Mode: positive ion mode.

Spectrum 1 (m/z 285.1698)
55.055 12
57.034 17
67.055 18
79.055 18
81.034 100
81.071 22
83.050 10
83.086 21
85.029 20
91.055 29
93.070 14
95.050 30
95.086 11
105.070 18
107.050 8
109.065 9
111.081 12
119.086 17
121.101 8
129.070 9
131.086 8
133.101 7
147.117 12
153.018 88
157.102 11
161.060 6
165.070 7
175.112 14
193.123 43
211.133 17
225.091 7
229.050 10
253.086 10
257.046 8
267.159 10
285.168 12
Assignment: Ion C15H25O5+, likely [M+H]+ of C15H24O5; structure open. Collision energy 27.5.
Chance of each structure for C15H24O5 [M+H]+: 11% O=C(CCCCCCCc1ccco1)OCC(O)CO (in silico); 10% CCC=CCC1C(=O)CCC1CC(=O)OCC(O)CO; 79% none of these
Peak formulas, by exact mass: 55.055 C4H7+; 57.034 C3H5O+; 67.055 C5H7+; 79.055 C6H7+; 81.034 C5H5O+; 81.071 C6H9+; 83.050 C5H7O+; 83.086 C6H11+; 85.029 C4H5O2+; 91.055 C7H7+ (loss of C8H18O5); 93.070 C7H9+ (loss of C8H16O5); 95.050 C6H7O+ (loss of C9H18O4); 95.086 C7H11+ (loss of C8H14O5); 105.070 C8H9+ (loss of C7H16O5); 107.050 C7H7O+ (loss of C8H18O4); 109.065 C7H9O+ (loss of C8H16O4); 111.081 C7H11O+ (loss of C8H14O4); 119.086 C9H11+ (loss of C6H14O5); 121.101 C9H13+ (loss of C6H12O5); 129.070 C10H9+ (loss of C5H16O5); 131.086 C10H11+ (loss of C5H14O5); 133.101 C10H13+ (loss of C5H12O5); 147.117 C11H15+ (loss of C4H10O5); 153.018 C7H5O4+ (loss of C8H20O); 157.102 C12H13+ (loss of C3H12O5); 175.112 C12H15O+ (loss of C3H10O4); 193.123 C12H17O2+ (loss of C3H8O3); 211.133 C12H19O3+ (loss of C3H6O2); 267.159 C15H23O4+ (loss of H2O); 285.168 precursor

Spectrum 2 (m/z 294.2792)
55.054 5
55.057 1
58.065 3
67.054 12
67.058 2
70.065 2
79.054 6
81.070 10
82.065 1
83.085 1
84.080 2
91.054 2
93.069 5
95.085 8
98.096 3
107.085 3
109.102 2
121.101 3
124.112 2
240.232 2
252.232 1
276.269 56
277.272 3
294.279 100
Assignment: Ion C19H36NO+, likely [M+H]+ of C19H35NO; structure open. Collision energy 27.5.
Peak formulas, by exact mass: 55.054 C4H7+; 58.065 C3H8N+; 67.054 C5H7+; 79.054 C6H7+; 81.070 C6H9+; 93.069 C7H9+; 95.085 C7H11+ (loss of C12H25NO); 98.096 C6H12N+ (loss of C13H24O); 107.085 C8H11+ (loss of C11H25NO); 121.101 C9H13+ (loss of C10H23NO); 240.232 C15H30NO+ (loss of C4H6); 276.269 C19H34N+ (loss of H2O); 294.279 precursor

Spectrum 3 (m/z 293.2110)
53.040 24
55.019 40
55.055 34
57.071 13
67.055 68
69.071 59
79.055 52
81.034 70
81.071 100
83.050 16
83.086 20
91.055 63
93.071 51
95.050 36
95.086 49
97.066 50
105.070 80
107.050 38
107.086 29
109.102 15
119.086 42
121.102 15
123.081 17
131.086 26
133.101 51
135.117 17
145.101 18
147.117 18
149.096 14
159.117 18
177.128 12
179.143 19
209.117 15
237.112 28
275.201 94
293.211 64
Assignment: Ion C18H29O3+, likely [M+H]+ of C18H28O3; structure open. Likely class: Fatty Acyls. Collision energy 27.5.
Peak formulas, by exact mass: 53.040 C4H5+; 55.019 C3H3O+; 55.055 C4H7+; 57.071 C4H9+; 67.055 C5H7+; 69.071 C5H9+; 79.055 C6H7+; 81.034 C5H5O+; 81.071 C6H9+; 83.050 C5H7O+; 83.086 C6H11+; 91.055 C7H7+; 93.071 C7H9+; 95.050 C6H7O+ (loss of C12H22O2); 95.086 C7H11+ (loss of C11H18O3); 97.066 C6H9O+ (loss of C12H20O2); 105.070 C8H9+ (loss of C10H20O3); 107.050 C7H7O+ (loss of C11H22O2); 107.086 C8H11+ (loss of C10H18O3); 109.102 C8H13+ (loss of C10H16O3); 119.086 C9H11+ (loss of C9H18O3); 121.102 C9H13+ (loss of C9H16O3); 123.081 C8H11O+ (loss of C10H18O2); 131.086 C10H11+ (loss of C8H18O3); 133.101 C10H13+ (loss of C8H16O3); 135.117 C10H15+ (loss of C8H14O3); 145.101 C11H13+ (loss of C7H16O3); 147.117 C11H15+ (loss of C7H14O3); 149.096 C10H13O+ (loss of C8H16O2); 159.117 C12H15+ (loss of C6H14O3); 177.128 C12H17O+ (loss of C6H12O2); 179.143 C12H19O+ (loss of C6H10O2); 209.117 C12H17O3+ (loss of C6H12); 275.201 C18H27O2+ (loss of H2O); 293.211 precursor

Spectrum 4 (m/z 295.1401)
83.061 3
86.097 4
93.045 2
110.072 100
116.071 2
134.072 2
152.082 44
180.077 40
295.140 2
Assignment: [M+H]+ of C13H18N4O4; a weak lead is CC(=O)NC(Cc1cnc[nH]1)C(=O)N1CCCC1C(=O)O or something close to it. Likely class: Carboxylic acids and derivatives. Collision energy 27.5.
Chance of each structure for C13H18N4O4 [M+H]+: 58% CC(=O)NC(Cc1cnc[nH]1)C(=O)N1CCCC1C(=O)O; 42% none of these
Peak formulas, by exact mass: 110.072 C5H8N3+ (loss of C8H11NO4); 152.082 C7H10N3O+ (loss of C6H9NO3); 180.077 C8H10N3O2+ (loss of C5H9NO2); 295.140 precursor

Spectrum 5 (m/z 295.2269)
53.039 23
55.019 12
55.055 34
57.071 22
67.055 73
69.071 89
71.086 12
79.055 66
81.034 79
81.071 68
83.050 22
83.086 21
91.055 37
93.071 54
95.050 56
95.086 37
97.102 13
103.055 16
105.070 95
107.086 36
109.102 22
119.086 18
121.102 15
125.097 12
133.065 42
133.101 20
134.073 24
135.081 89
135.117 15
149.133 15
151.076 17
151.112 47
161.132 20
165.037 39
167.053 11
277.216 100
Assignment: Ion C18H31O3+, likely [M+H]+ of C18H30O3; structure open. Collision energy 27.5.
Peak formulas, by exact mass: 53.039 C4H5+; 55.055 C4H7+; 57.071 C4H9+; 67.055 C5H7+; 69.071 C5H9+; 71.086 C5H11+; 79.055 C6H7+; 81.034 C5H5O+; 81.071 C6H9+; 83.050 C5H7O+; 83.086 C6H11+; 91.055 C7H7+; 93.071 C7H9+; 95.050 C6H7O+; 95.086 C7H11+; 97.102 C7H13+ (loss of C11H18O3); 103.055 C8H7+ (loss of C10H24O3); 105.070 C8H9+ (loss of C10H22O3); 107.086 C8H11+ (loss of C10H20O3); 109.102 C8H13+ (loss of C10H18O3); 119.086 C9H11+ (loss of C9H20O3); 121.102 C9H13+ (loss of C9H18O3); 125.097 C8H13O+ (loss of C10H18O2); 133.065 C9H9O+ (loss of C9H22O2); 133.101 C10H13+ (loss of C8H18O3); 134.073 C9H10O+•; 135.081 C9H11O+ (loss of C9H20O2); 135.117 C10H15+ (loss of C8H16O3); 149.133 C11H17+ (loss of C7H14O3); 151.076 C9H11O2+ (loss of C9H20O); 151.112 C10H15O+ (loss of C8H16O2); 161.132 C12H17+ (loss of C6H14O3); 277.216 C18H29O2+ (loss of H2O)

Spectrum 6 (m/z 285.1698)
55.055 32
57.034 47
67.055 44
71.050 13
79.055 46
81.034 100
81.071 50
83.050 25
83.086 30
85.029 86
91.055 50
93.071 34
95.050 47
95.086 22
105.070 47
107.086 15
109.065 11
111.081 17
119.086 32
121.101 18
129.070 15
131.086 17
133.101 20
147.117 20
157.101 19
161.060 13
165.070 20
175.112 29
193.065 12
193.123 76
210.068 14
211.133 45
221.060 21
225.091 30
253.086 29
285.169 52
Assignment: Ion C15H25O5+, likely [M+H]+ of C15H24O5; structure open. Likely class: Fatty Acyls. Collision energy 27.5.
Chance of each structure for C15H24O5 [M+H]+: 11% O=C(CCCCCCCc1ccco1)OCC(O)CO (in silico); 10% CCC=CCC1C(=O)CCC1CC(=O)OCC(O)CO; 79% none of these
Peak formulas, by exact mass: 55.055 C4H7+; 57.034 C3H5O+; 67.055 C5H7+; 71.050 C4H7O+; 79.055 C6H7+; 81.034 C5H5O+; 81.071 C6H9+; 83.050 C5H7O+; 83.086 C6H11+; 85.029 C4H5O2+; 91.055 C7H7+ (loss of C8H18O5); 93.071 C7H9+ (loss of C8H16O5); 95.050 C6H7O+ (loss of C9H18O4); 95.086 C7H11+ (loss of C8H14O5); 105.070 C8H9+ (loss of C7H16O5); 107.086 C8H11+ (loss of C7H14O5); 109.065 C7H9O+ (loss of C8H16O4); 111.081 C7H11O+ (loss of C8H14O4); 119.086 C9H11+ (loss of C6H14O5); 121.101 C9H13+ (loss of C6H12O5); 129.070 C10H9+ (loss of C5H16O5); 131.086 C10H11+ (loss of C5H14O5); 133.101 C10H13+ (loss of C5H12O5); 147.117 C11H15+ (loss of C4H10O5); 157.101 C12H13+ (loss of C3H12O5); 175.112 C12H15O+ (loss of C3H10O4); 193.123 C12H17O2+ (loss of C3H8O3); 211.133 C12H19O3+ (loss of C3H6O2); 285.169 precursor

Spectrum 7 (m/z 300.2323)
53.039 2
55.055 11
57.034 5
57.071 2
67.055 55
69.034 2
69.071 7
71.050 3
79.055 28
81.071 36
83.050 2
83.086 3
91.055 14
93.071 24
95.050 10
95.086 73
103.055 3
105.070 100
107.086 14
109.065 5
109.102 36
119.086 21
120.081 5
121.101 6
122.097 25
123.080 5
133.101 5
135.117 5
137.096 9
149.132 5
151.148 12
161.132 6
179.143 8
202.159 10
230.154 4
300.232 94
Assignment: Ion C20H30NO+, likely [M+H]+ of C20H29NO; structure open. Collision energy 27.5.
Peak formulas, by exact mass: 55.055 C4H7+; 57.034 C3H5O+; 67.055 C5H7+; 69.071 C5H9+; 79.055 C6H7+; 81.071 C6H9+; 91.055 C7H7+; 93.071 C7H9+; 95.050 C6H7O+; 95.086 C7H11+; 105.070 C8H9+ (loss of C12H21NO); 107.086 C8H11+ (loss of C12H19NO); 109.065 C7H9O+ (loss of C13H21N); 109.102 C8H13+ (loss of C12H17NO); 119.086 C9H11+ (loss of C11H19NO); 120.081 C8H10N+ (loss of C12H20O); 121.101 C9H13+ (loss of C11H17NO); 122.097 C8H12N+ (loss of C12H18O); 123.080 C8H11O+ (loss of C12H19N); 133.101 C10H13+ (loss of C10H17NO); 135.117 C10H15+ (loss of C10H15NO); 137.096 C9H13O+ (loss of C11H17N); 149.132 C11H17+ (loss of C9H13NO); 151.148 C11H19+ (loss of C9H11NO); 161.132 C12H17+ (loss of C8H13NO); 179.143 C12H19O+ (loss of C8H11N); 202.159 C14H20N+ (loss of C6H10O); 300.232 precursor

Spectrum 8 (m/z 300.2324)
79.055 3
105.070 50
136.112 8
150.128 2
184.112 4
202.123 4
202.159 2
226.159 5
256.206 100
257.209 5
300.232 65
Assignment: Ion formula probably C20H30NO+. Collision energy 27.5.
Peak formulas, by exact mass: 105.070 C8H9+ (loss of C12H21NO); 136.112 C9H14N+ (loss of C11H16O); 184.112 C13H14N+ (loss of C7H16O); 226.159 C16H20N+ (loss of C4H10O); 256.206 C18H26N+ (loss of C2H4O); 300.232 precursor

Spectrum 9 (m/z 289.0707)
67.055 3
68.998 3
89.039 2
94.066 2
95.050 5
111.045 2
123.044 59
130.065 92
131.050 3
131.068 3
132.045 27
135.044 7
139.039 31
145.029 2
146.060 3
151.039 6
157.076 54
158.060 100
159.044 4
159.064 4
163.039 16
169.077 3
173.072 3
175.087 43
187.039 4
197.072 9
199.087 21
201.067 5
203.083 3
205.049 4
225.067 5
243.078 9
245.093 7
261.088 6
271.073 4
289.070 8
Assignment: Ion C15H13O6+, likely [M+H]+ of C15H12O6; structure open. Some main peaks are unassigned, so the spectrum may be mixed. Collision energy 27.5.

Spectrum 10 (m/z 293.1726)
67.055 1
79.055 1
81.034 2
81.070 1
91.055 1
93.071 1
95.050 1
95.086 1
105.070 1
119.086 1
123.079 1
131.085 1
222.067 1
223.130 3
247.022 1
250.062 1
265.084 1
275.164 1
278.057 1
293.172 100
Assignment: Ion formula probably C15H26NaO4+. Collision energy 27.5.
Peak formulas, by exact mass: 67.055 C5H7+; 79.055 C6H7+; 81.034 C5H5O+; 81.070 C6H9+; 91.055 C7H7+; 93.071 C7H9+; 95.050 C6H7O+ (loss of C9H19NaO3); 95.086 C7H11+ (loss of C8H15NaO4); 105.070 C8H9+ (loss of C7H17NaO4); 119.086 C9H11+ (loss of C6H15NaO4); 123.079 C6H12NaO+ (loss of C9H14O3); 131.085 C10H11+ (loss of C5H15NaO4); 223.130 C11H20NaO3+ (loss of C4H6O); 293.172 precursor

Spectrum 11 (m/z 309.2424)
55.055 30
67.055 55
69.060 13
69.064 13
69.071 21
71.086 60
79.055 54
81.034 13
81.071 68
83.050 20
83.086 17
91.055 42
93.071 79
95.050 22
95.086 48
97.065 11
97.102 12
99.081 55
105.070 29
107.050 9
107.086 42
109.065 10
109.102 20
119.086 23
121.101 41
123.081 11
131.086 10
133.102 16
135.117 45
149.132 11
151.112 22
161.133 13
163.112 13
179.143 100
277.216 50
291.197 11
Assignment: A weak lead: FA 18:3;O methyl ester, C19H32O3, [M+H]+. Collision energy 27.5.
Peak formulas, by exact mass: 55.055 C4H7+; 67.055 C5H7+; 69.071 C5H9+; 71.086 C5H11+; 79.055 C6H7+; 81.034 C5H5O+; 81.071 C6H9+; 83.050 C5H7O+; 83.086 C6H11+; 91.055 C7H7+; 93.071 C7H9+; 95.050 C6H7O+; 95.086 C7H11+; 97.065 C6H9O+; 97.102 C7H13+; 99.081 C6H11O+; 105.070 C8H9+; 107.050 C7H7O+; 107.086 C8H11+; 109.065 C7H9O+; 109.102 C8H13+; 119.086 C9H11+ (loss of C10H22O3); 121.101 C9H13+ (loss of C10H20O3); 123.081 C8H11O+ (loss of C11H22O2); 131.086 C10H11+ (loss of C9H22O3); 133.102 C10H13+ (loss of C9H20O3); 135.117 C10H15+ (loss of C9H18O3); 149.132 C11H17+ (loss of C8H16O3); 151.112 C10H15O+ (loss of C9H18O2); 161.133 C12H17+ (loss of C7H16O3); 163.112 C11H15O+ (loss of C8H18O2); 179.143 C12H19O+ (loss of C7H14O2); 277.216 C18H29O2+ (loss of CH4O)

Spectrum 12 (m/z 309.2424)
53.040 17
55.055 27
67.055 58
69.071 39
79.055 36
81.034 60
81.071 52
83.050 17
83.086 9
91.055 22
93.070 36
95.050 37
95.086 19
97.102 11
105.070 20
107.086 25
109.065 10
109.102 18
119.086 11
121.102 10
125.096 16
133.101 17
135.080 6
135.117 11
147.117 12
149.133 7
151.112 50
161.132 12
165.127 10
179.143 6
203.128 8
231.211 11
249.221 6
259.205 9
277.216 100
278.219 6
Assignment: A weak lead: FA 18:3;O methyl ester, C19H32O3, [M+H]+. Collision energy 27.5.
Peak formulas, by exact mass: 53.040 C4H5+; 55.055 C4H7+; 67.055 C5H7+; 69.071 C5H9+; 79.055 C6H7+; 81.034 C5H5O+; 81.071 C6H9+; 83.050 C5H7O+; 83.086 C6H11+; 91.055 C7H7+; 93.070 C7H9+; 95.050 C6H7O+; 95.086 C7H11+; 97.102 C7H13+; 105.070 C8H9+; 107.086 C8H11+; 109.065 C7H9O+; 109.102 C8H13+; 119.086 C9H11+ (loss of C10H22O3); 121.102 C9H13+ (loss of C10H20O3); 125.096 C8H13O+ (loss of C11H20O2); 133.101 C10H13+ (loss of C9H20O3); 135.080 C9H11O+ (loss of C10H22O2); 135.117 C10H15+ (loss of C9H18O3); 147.117 C11H15+ (loss of C8H18O3); 149.133 C11H17+ (loss of C8H16O3); 151.112 C10H15O+ (loss of C9H18O2); 161.132 C12H17+ (loss of C7H16O3); 165.127 C11H17O+ (loss of C8H16O2); 179.143 C12H19O+ (loss of C7H14O2); 231.211 C17H27+ (loss of C2H6O3); 249.221 C17H29O+ (loss of C2H4O2); 277.216 C18H29O2+ (loss of CH4O)

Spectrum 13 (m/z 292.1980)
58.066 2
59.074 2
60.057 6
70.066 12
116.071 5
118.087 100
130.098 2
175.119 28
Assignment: Fragments with one fitting formula: 118.087 C5H12NO2+, 116.071 C5H10NO2+. Formula: undetermined. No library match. Collision energy 27.5.

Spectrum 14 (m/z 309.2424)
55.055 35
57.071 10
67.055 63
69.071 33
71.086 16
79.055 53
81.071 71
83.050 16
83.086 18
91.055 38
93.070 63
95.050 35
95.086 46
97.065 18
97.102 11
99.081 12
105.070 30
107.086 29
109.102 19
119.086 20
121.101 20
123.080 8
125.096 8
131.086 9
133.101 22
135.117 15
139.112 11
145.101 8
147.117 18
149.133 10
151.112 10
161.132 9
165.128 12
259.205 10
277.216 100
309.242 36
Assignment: A weak lead: FA 18:3;O methyl ester, C19H32O3, [M+H]+. Collision energy 27.5.
Peak formulas, by exact mass: 55.055 C4H7+; 57.071 C4H9+; 67.055 C5H7+; 69.071 C5H9+; 71.086 C5H11+; 79.055 C6H7+; 81.071 C6H9+; 83.050 C5H7O+; 83.086 C6H11+; 91.055 C7H7+; 93.070 C7H9+; 95.050 C6H7O+; 95.086 C7H11+; 97.065 C6H9O+; 97.102 C7H13+; 99.081 C6H11O+; 105.070 C8H9+; 107.086 C8H11+; 109.102 C8H13+; 119.086 C9H11+ (loss of C10H22O3); 121.101 C9H13+ (loss of C10H20O3); 123.080 C8H11O+ (loss of C11H22O2); 125.096 C8H13O+ (loss of C11H20O2); 131.086 C10H11+ (loss of C9H22O3); 133.101 C10H13+ (loss of C9H20O3); 135.117 C10H15+ (loss of C9H18O3); 139.112 C9H15O+ (loss of C10H18O2); 145.101 C11H13+ (loss of C8H20O3); 147.117 C11H15+ (loss of C8H18O3); 149.133 C11H17+ (loss of C8H16O3); 151.112 C10H15O+ (loss of C9H18O2); 161.132 C12H17+ (loss of C7H16O3); 165.128 C11H17O+ (loss of C8H16O2); 259.205 C18H27O+ (loss of CH6O2); 277.216 C18H29O2+ (loss of CH4O); 309.242 precursor

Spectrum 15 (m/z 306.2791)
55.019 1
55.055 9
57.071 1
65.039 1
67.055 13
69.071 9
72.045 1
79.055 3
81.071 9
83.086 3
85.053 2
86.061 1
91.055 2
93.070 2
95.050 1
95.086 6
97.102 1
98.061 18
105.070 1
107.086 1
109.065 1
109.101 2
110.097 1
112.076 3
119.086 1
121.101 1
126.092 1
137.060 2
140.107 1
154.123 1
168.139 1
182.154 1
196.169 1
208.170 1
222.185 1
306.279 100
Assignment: Ion C20H36NO+, likely [M+H]+ of C20H35NO; structure open. Collision energy 27.5.
Chance of each structure for C20H35NO [M+H]+: 49% 2-[(8Z,11Z)-heptadeca-8,11-dienyl]-4,5-dihydro-1,3-oxazole, CCCCCC=CCC=CCCCCCCCC1=NCCO1; 51% none of these
Peak formulas, by exact mass: 55.019 C3H3O+; 55.055 C4H7+; 57.071 C4H9+; 65.039 C5H5+; 67.055 C5H7+; 69.071 C5H9+; 72.045 C3H6NO+; 79.055 C6H7+; 81.071 C6H9+; 83.086 C6H11+; 86.061 C4H8NO+; 91.055 C7H7+; 93.070 C7H9+; 95.086 C7H11+; 97.102 C7H13+; 98.061 C5H8NO+; 105.070 C8H9+; 107.086 C8H11+ (loss of C12H25NO); 109.065 C7H9O+ (loss of C13H27N); 109.101 C8H13+ (loss of C12H23NO); 112.076 C6H10NO+ (loss of C14H26); 119.086 C9H11+ (loss of C11H25NO); 121.101 C9H13+ (loss of C11H23NO); 140.107 C8H14NO+ (loss of C12H22); 154.123 C9H16NO+ (loss of C11H20); 196.169 C12H22NO+ (loss of C8H14); 208.170 C13H22NO+ (loss of C7H14); 306.279 precursor

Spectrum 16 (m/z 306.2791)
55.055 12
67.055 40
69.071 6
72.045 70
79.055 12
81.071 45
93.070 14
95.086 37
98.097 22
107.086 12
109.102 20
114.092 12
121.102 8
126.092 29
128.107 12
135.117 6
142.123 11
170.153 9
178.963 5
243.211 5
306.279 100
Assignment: Likely the lipid FA 18:3 amide of dimethylamine (C20H35NO, [M+H]+). Collision energy 27.5.
Peak formulas, by exact mass: 55.055 C4H7+; 67.055 C5H7+; 69.071 C5H9+; 72.045 C3H6NO+; 79.055 C6H7+; 81.071 C6H9+; 93.070 C7H9+; 95.086 C7H11+; 98.097 C6H12N+; 107.086 C8H11+ (loss of C12H25NO); 109.102 C8H13+ (loss of C12H23NO); 114.092 C6H12NO+ (loss of C14H24); 121.102 C9H13+ (loss of C11H23NO); 126.092 C7H12NO+ (loss of C13H24); 128.107 C7H14NO+ (loss of C13H22); 135.117 C10H15+ (loss of C10H21NO); 142.123 C8H16NO+ (loss of C12H20); 170.153 C10H20NO+ (loss of C10H16); 243.211 C18H27+ (loss of C2H9NO); 306.279 precursor

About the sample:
Source given for the study: Persicaria chinensis
Instrument: Q Exactive
Project: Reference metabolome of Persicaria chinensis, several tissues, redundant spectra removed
